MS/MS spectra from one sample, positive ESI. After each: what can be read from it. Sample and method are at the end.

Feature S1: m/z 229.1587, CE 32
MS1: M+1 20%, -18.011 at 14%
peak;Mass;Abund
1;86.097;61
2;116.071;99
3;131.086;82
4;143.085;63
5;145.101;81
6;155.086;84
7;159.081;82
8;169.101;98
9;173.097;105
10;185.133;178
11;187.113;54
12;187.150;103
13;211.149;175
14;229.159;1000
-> Losses from the precursor: H2O to 211.149, C3H6 to 187.113, C4H8 to 173.097. By mass alone: 169.101 C13H13+, 155.086 C12H11+, 145.101 C11H13+, 143.085 C11H11+. Elutes at 10.1 min.

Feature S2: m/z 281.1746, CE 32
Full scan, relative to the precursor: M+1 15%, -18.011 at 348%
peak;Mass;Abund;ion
1;81.070;483;C6H9+
2;95.086;365;C7H11+ (loss of C9H14O4)
3;123.117;315;C9H15+ (loss of C7H10O4)
4;137.059;326;C8H9O2+ (loss of C8H16O2)
5;183.117;288;C14H15+ (loss of C2H10O4)
6;197.889;248;
7;208.884;301;
8;217.158;276;C15H21O+ (loss of CH2O2 + H2O)
9;245.156;577;
10;252.884;363;
11;253.881;255;
12;263.172;1000;
13;265.021;363;
14;267.072;385;
-> Ion formula probably C16H25O4+. Elutes at 10.1 min.

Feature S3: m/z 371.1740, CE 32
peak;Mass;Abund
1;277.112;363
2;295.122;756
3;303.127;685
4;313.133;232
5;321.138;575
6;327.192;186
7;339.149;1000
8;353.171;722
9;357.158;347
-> Likely metal adduct ion. The spectrum may be mixed. Elutes at 10.1 min.

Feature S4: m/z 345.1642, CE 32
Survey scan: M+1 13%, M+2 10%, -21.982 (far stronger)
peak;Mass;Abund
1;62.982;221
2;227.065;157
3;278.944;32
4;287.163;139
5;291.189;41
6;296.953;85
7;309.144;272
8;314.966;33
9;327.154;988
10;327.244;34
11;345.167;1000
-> Losses from the precursor: H2O to 327.154, 2 H2O to 309.144. Elutes at 10.1 min.

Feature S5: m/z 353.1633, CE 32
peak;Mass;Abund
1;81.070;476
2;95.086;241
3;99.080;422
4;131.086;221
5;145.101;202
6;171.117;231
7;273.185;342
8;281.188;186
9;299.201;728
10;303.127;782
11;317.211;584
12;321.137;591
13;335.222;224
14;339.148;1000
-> Losses from the precursor: CH4O to 321.137. By mass alone: 171.117 C13H15+, 145.101 C11H13+, 131.086 C10H11+, 99.080 C6H11O+, 95.086 C7H11+, 81.070 C6H9+. The spectrum may be mixed. Elutes at 10.1 min.

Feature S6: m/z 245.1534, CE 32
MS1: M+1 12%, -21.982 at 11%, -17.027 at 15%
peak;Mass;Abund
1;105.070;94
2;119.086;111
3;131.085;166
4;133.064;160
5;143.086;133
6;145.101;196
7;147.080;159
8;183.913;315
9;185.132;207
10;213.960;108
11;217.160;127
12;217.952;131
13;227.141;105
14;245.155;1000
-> Losses from the precursor: CO to 217.160, C2H4O2 to 185.132. By mass alone: 145.101 C11H13+, 143.086 C11H11+, 131.085 C10H11+, 119.086 C9H11+, 105.070 C8H9+. Elutes at 10.1 min.

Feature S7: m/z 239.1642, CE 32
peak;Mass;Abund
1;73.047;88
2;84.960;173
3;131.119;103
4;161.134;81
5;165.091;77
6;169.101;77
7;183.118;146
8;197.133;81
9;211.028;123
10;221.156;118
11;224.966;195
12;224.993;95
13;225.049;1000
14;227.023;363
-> The ion is C14H23O3+. This scan alone may not settle the call. The spectrum may be mixed. Elutes at 10.1 min.

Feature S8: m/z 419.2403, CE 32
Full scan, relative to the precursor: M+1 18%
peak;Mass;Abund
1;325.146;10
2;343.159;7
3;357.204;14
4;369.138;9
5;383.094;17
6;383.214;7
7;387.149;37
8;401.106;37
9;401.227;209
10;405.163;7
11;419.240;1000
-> Ion formula probably C22H36NaO6+. This scan alone may not settle the call. Elutes at 10.1 min.

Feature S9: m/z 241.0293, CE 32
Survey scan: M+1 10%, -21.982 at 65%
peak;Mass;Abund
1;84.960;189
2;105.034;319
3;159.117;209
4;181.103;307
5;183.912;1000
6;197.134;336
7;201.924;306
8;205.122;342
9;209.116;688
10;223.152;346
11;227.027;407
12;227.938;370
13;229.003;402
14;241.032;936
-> The ion is C12H10NaO2S+. This ion alone may not settle the call. Much of the strong signal is not assigned to this ion. Elutes at 10.1 min.

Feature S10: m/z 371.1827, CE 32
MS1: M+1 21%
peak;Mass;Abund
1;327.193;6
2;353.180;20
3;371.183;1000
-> C20H28NaO5+; most likely C20H28O5 as [M+Na]+. No structure assigned. Elutes at 10.1 min.

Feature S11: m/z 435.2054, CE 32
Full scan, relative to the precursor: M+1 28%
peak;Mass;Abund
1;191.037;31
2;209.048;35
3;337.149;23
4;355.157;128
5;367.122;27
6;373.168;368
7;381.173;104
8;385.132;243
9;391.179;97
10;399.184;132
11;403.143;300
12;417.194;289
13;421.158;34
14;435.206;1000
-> Losses from the precursor: H2O to 417.194, 2 H2O to 399.184, 3 H2O to 381.173. Elutes at 10.1 min.

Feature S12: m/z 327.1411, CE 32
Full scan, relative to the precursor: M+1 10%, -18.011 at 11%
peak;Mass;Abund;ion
1;84.960;203;
2;98.985;632;
3;119.085;135;C9H11+
4;121.063;1000;C6H10NaO+
5;123.042;558;C5H8NaO2+
6;137.057;645;C6H10NaO2+ (loss of C8H14O5)
7;174.992;189;
8;196.070;256;
9;197.079;683;C8H14NaO4+ (loss of C6H10O3)
10;229.074;144;
11;291.200;213;
12;313.201;321;
13;327.142;531;C14H24NaO7+ precursor
-> Ion formula probably C14H24NaO7+. The call may need more than this one scan. Elutes at 10.1 min.

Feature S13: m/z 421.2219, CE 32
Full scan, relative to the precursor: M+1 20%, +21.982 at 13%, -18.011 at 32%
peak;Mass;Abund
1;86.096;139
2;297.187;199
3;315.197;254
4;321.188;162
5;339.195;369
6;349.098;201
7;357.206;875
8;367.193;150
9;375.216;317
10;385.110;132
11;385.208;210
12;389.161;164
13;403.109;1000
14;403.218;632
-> Losses from the precursor: CH2O2 to 375.216, CH2O2 + H2O to 357.206. By mass alone: 86.096 C5H12N+. Elutes at 10.2 min.

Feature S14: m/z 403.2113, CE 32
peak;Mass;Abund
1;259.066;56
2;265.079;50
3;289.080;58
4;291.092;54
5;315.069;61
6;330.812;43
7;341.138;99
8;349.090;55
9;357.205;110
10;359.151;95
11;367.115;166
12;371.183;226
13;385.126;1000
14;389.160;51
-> Ion formula probably C23H31O6+. This scan alone may not settle the call. Much of the strong signal is not assigned to this ion. The spectrum may be mixed. Elutes at 10.2 min.

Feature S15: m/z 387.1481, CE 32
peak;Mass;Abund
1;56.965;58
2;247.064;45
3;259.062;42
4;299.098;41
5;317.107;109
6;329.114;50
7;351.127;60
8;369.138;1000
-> Losses from the precursor: H2O to 369.138. Candidate ion formulas, none certain: C19H23N4O3S+ (75% of fragment height). The spectrum may be mixed. Elutes at 10.2 min.

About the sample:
Organism or sample type: Homo sapiens
Acquired on: Thermo Q Exactive HF-X Orbitrap
Material: seminal plasma
Clinical group: low semen quality
Birth outcome: Live birth
Run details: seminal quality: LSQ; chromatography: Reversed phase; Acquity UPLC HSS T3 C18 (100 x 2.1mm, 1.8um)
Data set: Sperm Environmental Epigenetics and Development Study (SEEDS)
